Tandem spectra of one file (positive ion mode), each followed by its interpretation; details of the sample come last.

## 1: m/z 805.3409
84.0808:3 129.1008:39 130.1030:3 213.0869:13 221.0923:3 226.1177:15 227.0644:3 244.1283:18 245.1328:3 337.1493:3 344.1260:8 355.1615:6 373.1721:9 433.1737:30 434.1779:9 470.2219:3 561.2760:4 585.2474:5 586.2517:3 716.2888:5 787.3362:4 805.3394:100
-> Ion formula probably C32H53N8O14S+. RT 2.2 min.
Annotated peaks: 84.0808 C5H10N+; 129.1008 C6H13N2O+; 226.1177 C10H16N3O3+; 716.2888 C29H46N7O12S+ (C3H7NO2 lost); 805.3394 C32H53N8O14S+ precursor

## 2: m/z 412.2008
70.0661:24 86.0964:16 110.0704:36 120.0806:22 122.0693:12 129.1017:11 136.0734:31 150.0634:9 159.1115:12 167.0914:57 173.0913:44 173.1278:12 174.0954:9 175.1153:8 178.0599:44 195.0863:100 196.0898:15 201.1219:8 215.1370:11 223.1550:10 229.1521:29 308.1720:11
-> Fragments with one fitting formula: 86.0964 C5H12N+. Often a marker: 86.0964 (leucine or isoleucine immonium); isomers are possible. No formula scored well. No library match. RT 2.9 min.

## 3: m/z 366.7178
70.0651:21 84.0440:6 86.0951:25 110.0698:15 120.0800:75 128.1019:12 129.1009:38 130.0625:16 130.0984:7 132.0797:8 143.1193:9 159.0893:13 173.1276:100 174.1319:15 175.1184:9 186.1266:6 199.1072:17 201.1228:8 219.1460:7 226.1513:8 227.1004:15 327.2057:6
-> Fragments with one fitting formula: 132.0797 C9H10N+, 86.0951 C5H12N+, 84.0440 C4H6NO+, 70.0651 C4H8N+. Often a marker: 86.0951 (leucine or isoleucine immonium), 70.0651 (proline immonium); isomers are possible. No formula scored well. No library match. RT 3.2 min.

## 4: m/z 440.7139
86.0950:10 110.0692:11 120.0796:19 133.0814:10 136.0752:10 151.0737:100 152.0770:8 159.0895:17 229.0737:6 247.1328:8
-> Fragments with one fitting formula: 136.0752 C8H10NO+, 86.0950 C5H12N+. No formula scored well. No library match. RT 3.8 min.

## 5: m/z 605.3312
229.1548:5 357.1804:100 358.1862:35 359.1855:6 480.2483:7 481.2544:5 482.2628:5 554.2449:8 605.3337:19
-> Likely formula C34H44N4O6 ([M+H]+, ion C34H45N4O6+). Likely class: Tetrapyrroles and derivatives. RT 4.4 min.
Annotated peaks: 481.2544 C29H37O6+; 605.3337 C34H45N4O6+ precursor
Candidates for C34H44N4O6 [M+H]+, with the chance of each: C=CC1=C(C)C(Cc2[nH]c(CC3N=C(CC4NC(=O)C(C)C4=CC)C(C)=C3CCC(=O)O)c(CCC(=O)OC)c2C)NC1=O (14%); none of these (86%)

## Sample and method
Species: Mus musculus
Mass spectrometer: impact
Study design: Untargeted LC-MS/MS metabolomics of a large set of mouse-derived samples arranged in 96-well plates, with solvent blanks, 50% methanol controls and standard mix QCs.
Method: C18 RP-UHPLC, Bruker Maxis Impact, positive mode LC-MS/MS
Tags: GNPS, Metabolomics, mus musculus
Accession: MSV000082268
